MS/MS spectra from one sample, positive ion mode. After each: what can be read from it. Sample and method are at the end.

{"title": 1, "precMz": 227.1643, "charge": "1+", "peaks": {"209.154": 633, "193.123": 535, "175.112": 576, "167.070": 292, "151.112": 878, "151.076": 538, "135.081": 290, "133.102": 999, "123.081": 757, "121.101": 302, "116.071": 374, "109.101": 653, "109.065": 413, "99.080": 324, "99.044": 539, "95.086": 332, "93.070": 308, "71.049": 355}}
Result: Losses from the precursor: H2O to 209.154. Low-mass fragments fit 151.112 C10H15O+, 121.101 C9H13+, 109.101 C8H13+, 109.065 C7H9O+, 99.080 C6H11O+, 99.044 C5H7O2+, 95.086 C7H11+, 93.070 C7H9+, 71.049 C4H7O+. RT 63 s.

{"title": 2, "precMz": 274.1647, "charge": "1+", "peaks": {"257.102": 289, "241.107": 298, "239.092": 794, "223.097": 182, "222.084": 165, "221.081": 999, "205.086": 161, "203.071": 208, "193.087": [775, "C11H13O3+ loss of C2H11NO2"], "179.070": [292, "C10H11O3+ loss of C3H13NO2"], "175.076": [205, "C11H11O2+ loss of C2H13NO3"], "165.091": [174, "C10H13O2+ loss of C3H11NO3"], "151.076": 224, "111.044": [537, "C6H7O2+ loss of C7H17NO3"], "109.065": [153, "C7H9O+ loss of C6H15NO4"], "101.060": [165, "C5H9O2+ loss of C8H15NO3"], "99.044": [260, "C5H7O2+ loss of C8H17NO3"], "95.049": [160, "C6H7O+ loss of C7H17NO4"]}}
Result: Tentative composition C13H24NO5+. This ion alone may not settle the call. Confidence 0.76. RT 70 s.

{"title": 3, "precMz": 189.1277, "charge": "1+", "peaks": {"189.128": [418, "precursor"], "173.081": 580, "171.117": [377, "C13H15+ loss of H2O"], "171.065": 119, "156.093": [163, "C12H12+•"], "155.070": 350, "148.120": 107, "147.117": [999, "C11H15+ loss of C2H2O"], "145.101": [205, "C11H13+ loss of C2H4O"], "137.060": 757, "127.076": 384, "125.060": 119, "119.086": [113, "C9H11+ loss of C4H6O"], "109.065": [218, "C7H9O+ loss of C6H8"], "107.086": [104, "C8H11+ loss of C5H6O"], "105.070": [226, "C8H9+ loss of C5H8O"], "93.070": [122, "C7H9+ loss of C6H8O"], "81.070": [150, "C6H9+ loss of C7H8O"]}}
Result: Tentative composition C13H17O+. Confidence 0.78. RT 68 s.

{"title": 4, "precMz": 146.0815, "charge": "1+", "peaks": {"146.081": [253, "precursor"], "128.071": [163, "C6H10NO2+ loss of H2O"], "127.039": 207, "123.965": 143, "119.086": 129, "111.044": [176, "C6H7O2+ loss of H2O + NH3"], "101.060": [181, "C5H9O2+ loss of CH3NO"], "100.112": 302, "100.047": 179, "99.044": [999, "C5H7O2+ loss of CH5NO"], "85.029": [286, "C4H5O2+ loss of C2H7NO"], "84.081": [216, "C5H10N+ loss of CH2O3"], "84.045": [191, "C4H6NO+ loss of C2H6O2"], "83.049": [167, "C5H7O+ loss of CH5NO2"], "81.034": [221, "C5H5O+ loss of CH7NO2"], "71.049": [317, "C4H7O+ loss of C2H5NO2"], "62.060": [146, "C2H8NO+ loss of C4H4O2"], "55.055": [138, "C4H7+ loss of C2H5NO3"]}}
Result: C6H12NO3+; most likely C6H11NO3 as [M+H]+. No structure assigned. Confidence 0.76. RT 65 s.

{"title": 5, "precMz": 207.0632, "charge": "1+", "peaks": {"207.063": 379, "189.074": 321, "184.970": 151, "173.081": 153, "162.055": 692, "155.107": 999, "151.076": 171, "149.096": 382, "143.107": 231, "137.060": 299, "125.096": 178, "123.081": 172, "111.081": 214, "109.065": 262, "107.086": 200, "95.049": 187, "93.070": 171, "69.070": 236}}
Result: Composition C9H12NaO4+; not identified further. This ion alone may not settle the call. Much of the strong signal is not assigned to this ion. RT 64 s.

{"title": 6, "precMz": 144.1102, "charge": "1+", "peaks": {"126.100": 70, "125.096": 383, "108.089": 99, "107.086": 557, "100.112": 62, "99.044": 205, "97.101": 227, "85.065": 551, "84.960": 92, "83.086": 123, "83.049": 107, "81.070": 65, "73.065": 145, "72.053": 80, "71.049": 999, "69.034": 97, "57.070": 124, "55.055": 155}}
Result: C8H15O2+; most likely C8H14O2 as [M+H]+. No structure assigned. The selected precursor is its M+1 isotope peak. Confidence 0.81. RT 66 s.

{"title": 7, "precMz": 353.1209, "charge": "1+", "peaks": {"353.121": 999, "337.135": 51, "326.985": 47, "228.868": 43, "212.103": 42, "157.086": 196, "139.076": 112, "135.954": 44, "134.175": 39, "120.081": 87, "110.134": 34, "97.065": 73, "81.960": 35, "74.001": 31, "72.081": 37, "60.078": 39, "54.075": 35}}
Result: Losses from the precursor: C2H8NO4P to 212.103. Low-mass fragments fit 157.086 C8H13O3+, 139.076 C8H11O2+, 120.081 C8H10N+, 97.065 C6H9O+, 72.081 C4H10N+. Often a marker: 120.081 (phenylalanine immonium); isomers are possible. RT 63 s.

{"title": 8, "precMz": 228.1595, "charge": "1+", "peaks": {"193.123": [51, "C12H17O2+ loss of H2O + NH3"], "167.107": [97, "C10H15O2+ loss of C2H7NO"], "166.095": 74, "165.091": [644, "C10H13O2+ loss of C2H9NO"], "151.076": [77, "C9H11O2+ loss of C3H11NO"], "149.096": [71, "C10H13O+ loss of C2H9NO2"], "149.060": 56, "147.081": [54, "C10H11O+ loss of C2H11NO2"], "125.060": [47, "C7H9O2+ loss of C5H13NO"], "124.084": 79, "123.081": 999, "121.102": [61, "C9H13+ loss of C3H9NO3"], "116.071": 154, "109.065": [124, "C7H9O+ loss of C5H13NO2"], "99.044": [75, "C5H7O2+ loss of C7H15NO"], "95.049": [47, "C6H7O+ loss of C6H15NO2"], "86.097": 85, "85.065": [66, "C5H9O+ loss of C7H13NO2"]}}
Result: C12H22NO3+; most likely C12H18O3 as [M+NH4]+. No structure assigned. Confidence 0.79. RT 77 s.
Structure candidates for C12H18O3 [M+NH4]+, most likely first: 10% Jasmonic acid, CCC=CCC1C(=O)CCC1CC(=O)O | 90% other

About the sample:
Organism or sample type: Homo sapiens
MS platform: Q Exactive
Study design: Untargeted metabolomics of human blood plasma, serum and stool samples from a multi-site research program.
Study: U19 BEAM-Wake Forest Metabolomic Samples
